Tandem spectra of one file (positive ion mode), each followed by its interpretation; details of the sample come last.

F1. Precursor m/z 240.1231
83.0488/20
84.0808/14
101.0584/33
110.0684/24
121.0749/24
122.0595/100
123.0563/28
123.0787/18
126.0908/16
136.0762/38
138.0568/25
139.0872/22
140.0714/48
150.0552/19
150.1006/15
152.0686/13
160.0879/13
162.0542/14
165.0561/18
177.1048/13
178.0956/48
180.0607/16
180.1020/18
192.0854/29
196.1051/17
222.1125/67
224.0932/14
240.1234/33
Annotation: Ion formula probably C12H18NO4+. A better scan would help confirm this. Retention time: 0.5 min.
Fragment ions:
83.0488: C5H7O+
84.0808: C5H10N+
101.0584: C5H9O2+
122.0595: C7H8NO+
126.0908: C7H12NO+
136.0762: C8H10NO+
140.0714: C7H10NO2+
150.0552: C8H8NO2+ (C4H10O2 lost)
152.0686: C8H10NO2+ (C4H8O2 lost)
162.0542: C9H8NO2+ (C3H10O2 lost)
180.1020: C10H14NO2+ (C2H4O2 lost)
222.1125: C12H16NO3+ (H2O lost)
240.1234: C12H18NO4+ precursor

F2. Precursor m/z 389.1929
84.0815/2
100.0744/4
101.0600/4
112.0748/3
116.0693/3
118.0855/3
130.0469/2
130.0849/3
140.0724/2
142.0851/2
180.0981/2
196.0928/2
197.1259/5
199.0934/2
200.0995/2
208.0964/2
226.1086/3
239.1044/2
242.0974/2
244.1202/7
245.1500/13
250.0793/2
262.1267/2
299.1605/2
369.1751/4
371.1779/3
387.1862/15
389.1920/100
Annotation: By mass alone: 118.0855 C5H12NO2+, 116.0693 C5H10NO2+, 84.0815 C5H10N+. Retention time: 0.5 min.

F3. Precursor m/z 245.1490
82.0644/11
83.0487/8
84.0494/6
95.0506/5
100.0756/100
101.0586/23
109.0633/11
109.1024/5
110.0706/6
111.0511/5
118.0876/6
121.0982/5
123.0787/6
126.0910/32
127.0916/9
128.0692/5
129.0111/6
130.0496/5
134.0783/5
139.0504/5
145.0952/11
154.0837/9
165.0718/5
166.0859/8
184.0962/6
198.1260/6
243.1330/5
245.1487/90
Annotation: Composition C11H21N2O4+; not identified further. A better scan would help confirm this. Retention time: 0.6 min.
Fragment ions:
82.0644: C5H8N+
83.0487: C5H7O+
100.0756: C5H10NO+
101.0586: C5H9O2+
109.0633: C7H9O+
126.0910: C7H12NO+
128.0692: C6H10NO2+
130.0496: C5H8NO3+
145.0952: C6H13N2O2+
154.0837: C8H12NO2+ (C3H9NO2 lost)
166.0859: C9H12NO2+ (C2H9NO2 lost)
184.0962: C9H14NO3+ (C2H7NO lost)
245.1487: C11H21N2O4+ precursor

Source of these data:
Organism or sample type: Homo sapiens
Acquired on: maXis
Sample metadata: extract: 90% ethanol, resuspended in 50% methanol; method: C18 RP-UHPLC, positive ESI, Bruker maXis Impact HD; material: feces (swab extract)
Title: feeding study
Accession: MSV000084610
